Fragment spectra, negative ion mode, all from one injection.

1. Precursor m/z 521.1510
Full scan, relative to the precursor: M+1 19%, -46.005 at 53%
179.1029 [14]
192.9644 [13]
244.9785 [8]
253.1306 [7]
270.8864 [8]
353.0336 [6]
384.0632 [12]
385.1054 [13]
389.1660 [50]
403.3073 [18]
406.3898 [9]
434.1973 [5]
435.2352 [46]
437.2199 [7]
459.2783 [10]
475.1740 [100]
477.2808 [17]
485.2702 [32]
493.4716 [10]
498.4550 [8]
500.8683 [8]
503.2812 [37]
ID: Ion formula probably C21H29O15-. Another ion of the same compound would help confirm this. Some main peaks are unassigned, so the spectrum may be mixed. It comes off at 33.1 min. Collision energy 35.

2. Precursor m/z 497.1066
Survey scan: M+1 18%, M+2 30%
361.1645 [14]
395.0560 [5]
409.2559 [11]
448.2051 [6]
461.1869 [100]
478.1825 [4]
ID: Ion formula probably C19H26ClO13-. Another ion of the same compound would help confirm this. Some main peaks are unassigned, so the spectrum may be mixed. It comes off at 33.2 min. Collision energy 35.

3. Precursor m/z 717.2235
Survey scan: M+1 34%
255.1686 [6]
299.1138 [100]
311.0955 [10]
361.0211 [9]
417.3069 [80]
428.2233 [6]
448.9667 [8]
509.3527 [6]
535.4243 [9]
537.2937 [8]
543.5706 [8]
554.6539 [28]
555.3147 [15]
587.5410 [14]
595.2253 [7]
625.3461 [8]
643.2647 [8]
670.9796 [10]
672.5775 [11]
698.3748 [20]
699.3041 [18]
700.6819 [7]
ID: Ion formula probably C31H41O19-. Some main peaks are unassigned, so the spectrum may be mixed. It comes off at 34.5 min. Collision energy 35.

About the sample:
Listed for the study as a whole: Petroselinum crispum, blank sample
Acquired on: LTQ-FT (Thermo Fisher Scientific)
Sample: cultivar: Paramount; treatment: cultivation shelf grown; organism: Petroselinum crispum; tissue: root
Study: LC-MS analysis of parsley
Accession: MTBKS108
